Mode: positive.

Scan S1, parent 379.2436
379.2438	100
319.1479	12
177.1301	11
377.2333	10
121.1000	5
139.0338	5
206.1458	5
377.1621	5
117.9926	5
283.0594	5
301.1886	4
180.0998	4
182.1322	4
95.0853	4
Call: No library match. Formula: undetermined. Small ions: 95.0853 C7H11+. It comes off at 4.4 min.

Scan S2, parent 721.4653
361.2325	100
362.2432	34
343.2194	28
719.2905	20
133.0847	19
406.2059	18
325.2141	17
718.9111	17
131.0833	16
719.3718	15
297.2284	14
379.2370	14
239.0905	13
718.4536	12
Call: Ion formula probably C44H65O8+. A better scan would help confirm this. Some main peaks are unassigned, so the spectrum may be mixed. It comes off at 4.5 min.

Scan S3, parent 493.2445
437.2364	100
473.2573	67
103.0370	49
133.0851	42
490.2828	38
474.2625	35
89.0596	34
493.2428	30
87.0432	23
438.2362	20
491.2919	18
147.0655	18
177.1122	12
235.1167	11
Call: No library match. Formula: undetermined. Small ions: 89.0596 C4H9O2+, 87.0432 C4H7O2+. Possible markers: 89.0596 (polyethylene glycol unit). It comes off at 2.8 min.

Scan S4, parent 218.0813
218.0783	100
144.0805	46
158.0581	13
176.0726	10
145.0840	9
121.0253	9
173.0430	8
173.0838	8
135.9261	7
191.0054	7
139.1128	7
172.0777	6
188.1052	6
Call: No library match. Formula candidates: C12H12NO3+ 0.28. Neutral losses: C2H2O3 to 144.0805. Small ions: 144.0805 C10H10N+. It comes off at 2.1 min.

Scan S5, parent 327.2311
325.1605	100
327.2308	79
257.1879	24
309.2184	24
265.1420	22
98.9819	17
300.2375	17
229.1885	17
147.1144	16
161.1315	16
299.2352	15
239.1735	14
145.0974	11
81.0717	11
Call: Ion formula C22H31O2+; adduct and structure open. This ion alone may not settle the call. It comes off at 4.9 min.

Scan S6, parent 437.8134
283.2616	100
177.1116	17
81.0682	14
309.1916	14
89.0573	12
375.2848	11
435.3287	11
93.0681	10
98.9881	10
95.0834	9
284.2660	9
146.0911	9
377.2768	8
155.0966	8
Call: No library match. Formula: undetermined. Small ions: 146.0911 C5H12N3O2+. It comes off at 7.4 min.

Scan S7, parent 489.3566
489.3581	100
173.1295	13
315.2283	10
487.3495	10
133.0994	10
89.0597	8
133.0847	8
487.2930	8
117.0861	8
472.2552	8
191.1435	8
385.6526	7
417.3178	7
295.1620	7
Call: Ion formula probably C30H49O5+. It comes off at 4.4 min.

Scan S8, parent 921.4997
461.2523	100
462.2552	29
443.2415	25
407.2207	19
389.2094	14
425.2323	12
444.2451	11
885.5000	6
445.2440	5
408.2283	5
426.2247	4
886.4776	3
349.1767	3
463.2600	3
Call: Ion formula probably C52H73O14+. A better scan would help confirm this. It comes off at 4.2 min.
Assigned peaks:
461.2523 C26H37O7+
443.2415 C26H35O6+
425.2323 C26H33O5+
407.2207 C26H31O4+
389.2094 C26H29O3+

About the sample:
Source: Homo sapiens
Acquired on: maXis impact HD
Run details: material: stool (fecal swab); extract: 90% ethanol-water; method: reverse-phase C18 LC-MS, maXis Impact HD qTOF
Dataset: American Gut Phase 1 - Metabolomics
